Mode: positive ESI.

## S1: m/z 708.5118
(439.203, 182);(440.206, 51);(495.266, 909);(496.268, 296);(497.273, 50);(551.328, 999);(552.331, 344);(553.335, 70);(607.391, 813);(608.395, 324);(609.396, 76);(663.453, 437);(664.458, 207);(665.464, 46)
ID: Ranked ion formulas (unconfirmed): C37H75NO9P+, score 0.13. Elutes at 10.3 min.

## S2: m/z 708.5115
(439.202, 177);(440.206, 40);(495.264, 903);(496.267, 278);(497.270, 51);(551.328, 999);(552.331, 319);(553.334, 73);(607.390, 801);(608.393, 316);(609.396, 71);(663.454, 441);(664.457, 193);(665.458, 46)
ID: Ranked ion formulas (unconfirmed): C37H75NO9P+, score 0.10. Elutes at 10.3 min.

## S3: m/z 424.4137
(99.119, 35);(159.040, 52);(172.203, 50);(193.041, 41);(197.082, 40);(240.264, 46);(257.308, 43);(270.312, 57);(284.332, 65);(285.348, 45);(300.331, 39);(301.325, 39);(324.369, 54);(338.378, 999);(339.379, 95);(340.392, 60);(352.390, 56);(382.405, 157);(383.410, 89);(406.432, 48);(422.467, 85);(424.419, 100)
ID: Tentative composition C27H54NO2+. A better scan would help confirm this. Estimated probability 0.77. Elutes at 10.3 min.
Assigned peaks: 284.332 = C19H42N+; 338.378 = C23H48N+ (loss of C4H6O2); 382.405 = C25H52NO+ (loss of C2H2O); 424.419 = C27H54NO2+ precursor

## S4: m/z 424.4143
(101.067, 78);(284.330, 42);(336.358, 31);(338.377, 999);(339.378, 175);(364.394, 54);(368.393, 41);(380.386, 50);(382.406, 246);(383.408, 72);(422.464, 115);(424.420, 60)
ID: Tentative composition C27H54NO2+. A better scan would help confirm this. Elutes at 10.3 min.

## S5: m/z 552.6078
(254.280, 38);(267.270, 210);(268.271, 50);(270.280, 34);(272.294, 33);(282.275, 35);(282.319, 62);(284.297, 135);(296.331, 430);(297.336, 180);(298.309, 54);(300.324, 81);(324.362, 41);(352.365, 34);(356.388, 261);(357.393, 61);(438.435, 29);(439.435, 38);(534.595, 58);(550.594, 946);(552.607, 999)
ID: Tentative composition C37H78NO+. Elutes at 10.4 min.

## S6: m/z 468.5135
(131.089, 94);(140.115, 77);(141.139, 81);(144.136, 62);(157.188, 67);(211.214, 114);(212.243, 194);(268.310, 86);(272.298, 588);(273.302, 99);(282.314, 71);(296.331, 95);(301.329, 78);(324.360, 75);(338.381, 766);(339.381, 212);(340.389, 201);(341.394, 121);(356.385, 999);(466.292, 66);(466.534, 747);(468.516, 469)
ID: Tentative composition C31H66NO+. Much of the strong signal is not assigned to this ion. Elutes at 10.4 min.

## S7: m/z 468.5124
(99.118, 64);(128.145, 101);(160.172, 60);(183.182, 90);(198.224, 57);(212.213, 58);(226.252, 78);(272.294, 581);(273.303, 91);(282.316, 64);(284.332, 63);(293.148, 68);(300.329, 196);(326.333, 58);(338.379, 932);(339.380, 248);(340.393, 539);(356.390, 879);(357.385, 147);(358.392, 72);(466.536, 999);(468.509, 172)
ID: Tentative composition C31H66NO+. Elutes at 10.5 min.

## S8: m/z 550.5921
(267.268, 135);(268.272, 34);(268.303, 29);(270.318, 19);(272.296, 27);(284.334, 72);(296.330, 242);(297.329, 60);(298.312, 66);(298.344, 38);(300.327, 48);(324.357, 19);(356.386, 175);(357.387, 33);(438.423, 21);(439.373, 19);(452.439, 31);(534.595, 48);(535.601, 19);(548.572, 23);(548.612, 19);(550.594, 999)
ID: Tentative composition C37H76NO+. A better scan would help confirm this. Elutes at 10.5 min.

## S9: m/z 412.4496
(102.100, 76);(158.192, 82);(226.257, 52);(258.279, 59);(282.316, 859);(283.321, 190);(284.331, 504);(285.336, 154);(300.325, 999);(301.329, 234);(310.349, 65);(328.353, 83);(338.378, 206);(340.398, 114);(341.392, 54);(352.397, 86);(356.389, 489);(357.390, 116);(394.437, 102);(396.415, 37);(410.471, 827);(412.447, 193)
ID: Tentative composition C27H58NO+. A better scan would help confirm this. Elutes at 10.5 min.

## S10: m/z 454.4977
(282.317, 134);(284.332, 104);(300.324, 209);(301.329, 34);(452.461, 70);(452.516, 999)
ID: Tentative composition C30H64NO+. A better scan would help confirm this. Much of the strong signal is not assigned to this ion. Elutes at 10.5 min.

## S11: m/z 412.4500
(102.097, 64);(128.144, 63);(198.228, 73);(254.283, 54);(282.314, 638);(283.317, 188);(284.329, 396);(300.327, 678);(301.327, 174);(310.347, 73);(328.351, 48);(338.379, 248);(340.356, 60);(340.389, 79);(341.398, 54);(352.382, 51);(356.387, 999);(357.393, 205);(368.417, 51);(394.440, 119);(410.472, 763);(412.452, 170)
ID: Tentative composition C27H58NO+. A better scan would help confirm this. Elutes at 10.5 min.

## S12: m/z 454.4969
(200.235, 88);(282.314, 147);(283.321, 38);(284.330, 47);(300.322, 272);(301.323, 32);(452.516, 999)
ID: Tentative composition C30H64NO+. A better scan would help confirm this. Much of the strong signal is not assigned to this ion. Elutes at 10.5 min.

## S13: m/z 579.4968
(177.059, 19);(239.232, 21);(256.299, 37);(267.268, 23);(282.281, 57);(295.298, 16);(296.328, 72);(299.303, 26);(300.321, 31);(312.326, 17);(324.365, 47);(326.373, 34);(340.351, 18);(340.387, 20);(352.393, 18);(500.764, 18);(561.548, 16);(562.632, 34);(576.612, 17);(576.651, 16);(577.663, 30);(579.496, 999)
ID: Tentative composition C34H68NaO5+. This ion alone may not settle the call. Elutes at 10.6 min.

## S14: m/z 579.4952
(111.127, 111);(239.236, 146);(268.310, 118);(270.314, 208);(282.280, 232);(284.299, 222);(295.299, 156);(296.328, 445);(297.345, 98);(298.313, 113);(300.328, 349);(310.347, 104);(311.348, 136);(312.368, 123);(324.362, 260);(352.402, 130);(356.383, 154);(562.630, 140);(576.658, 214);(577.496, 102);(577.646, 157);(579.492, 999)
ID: Tentative composition C34H68NaO5+. This ion alone may not settle the call. Elutes at 10.6 min.

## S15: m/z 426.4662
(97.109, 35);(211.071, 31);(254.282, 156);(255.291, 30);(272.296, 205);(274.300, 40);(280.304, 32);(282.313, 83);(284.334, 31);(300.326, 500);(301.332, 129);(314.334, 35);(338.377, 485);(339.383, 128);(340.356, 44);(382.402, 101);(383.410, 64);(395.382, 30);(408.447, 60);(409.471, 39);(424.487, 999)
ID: Tentative composition C28H60NO+. The call may need more than this one scan. Elutes at 10.7 min.

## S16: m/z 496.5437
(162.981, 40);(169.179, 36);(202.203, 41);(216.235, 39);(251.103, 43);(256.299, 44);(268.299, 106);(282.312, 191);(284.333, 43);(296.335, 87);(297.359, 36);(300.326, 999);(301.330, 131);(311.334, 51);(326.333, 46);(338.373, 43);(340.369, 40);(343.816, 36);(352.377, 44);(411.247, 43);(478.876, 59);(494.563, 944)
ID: Tentative composition C33H70NO+. A better scan would help confirm this. Elutes at 10.8 min.

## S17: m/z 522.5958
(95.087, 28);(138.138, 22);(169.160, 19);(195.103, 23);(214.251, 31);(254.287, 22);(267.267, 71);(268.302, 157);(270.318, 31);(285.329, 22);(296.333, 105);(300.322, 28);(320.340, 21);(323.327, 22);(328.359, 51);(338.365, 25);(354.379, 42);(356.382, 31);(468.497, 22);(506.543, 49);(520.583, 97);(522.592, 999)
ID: Low-mass fragments fit 95.087 C7H11+. Ranked ion formulas (unconfirmed): C36H76N+, score 0.44. Elutes at 10.8 min.

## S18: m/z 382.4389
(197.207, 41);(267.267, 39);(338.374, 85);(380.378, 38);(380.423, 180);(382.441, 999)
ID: Tentative composition C26H56N+. A better scan would help confirm this. Elutes at 10.8 min.

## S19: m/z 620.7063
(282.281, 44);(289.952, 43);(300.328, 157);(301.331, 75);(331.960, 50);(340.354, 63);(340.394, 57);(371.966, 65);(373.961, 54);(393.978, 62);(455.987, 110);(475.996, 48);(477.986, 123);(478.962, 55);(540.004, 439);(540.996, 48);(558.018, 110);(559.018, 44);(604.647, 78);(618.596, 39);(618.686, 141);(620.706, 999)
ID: Likely inorganic or metal-containing ion. A better scan would help confirm this. Estimated probability 0.77. Elutes at 10.8 min.

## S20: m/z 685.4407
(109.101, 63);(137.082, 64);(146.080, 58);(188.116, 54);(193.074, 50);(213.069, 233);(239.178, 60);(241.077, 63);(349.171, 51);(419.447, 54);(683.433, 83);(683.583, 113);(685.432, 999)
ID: Likely siloxane background ion. A better scan would help confirm this. Estimated probability 0.85. Elutes at 10.9 min.

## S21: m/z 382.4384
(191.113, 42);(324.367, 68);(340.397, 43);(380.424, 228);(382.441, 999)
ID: Ion formula C26H56N+; adduct and structure open. A better scan would help confirm this. Elutes at 10.9 min.

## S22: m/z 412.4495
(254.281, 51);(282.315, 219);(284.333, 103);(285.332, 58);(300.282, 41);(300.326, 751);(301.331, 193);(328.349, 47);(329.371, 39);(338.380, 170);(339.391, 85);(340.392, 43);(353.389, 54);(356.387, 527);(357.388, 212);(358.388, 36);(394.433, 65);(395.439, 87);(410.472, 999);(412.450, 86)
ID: Tentative composition C27H58NO+. A better scan would help confirm this. Elutes at 10.9 min.

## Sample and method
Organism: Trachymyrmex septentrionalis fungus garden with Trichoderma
Mass spectrometer: impact
Extract: dichloromethane-methanol 2:1
Treatment: Trichoderma sp. JKS1884
Material: fungus garden
Title: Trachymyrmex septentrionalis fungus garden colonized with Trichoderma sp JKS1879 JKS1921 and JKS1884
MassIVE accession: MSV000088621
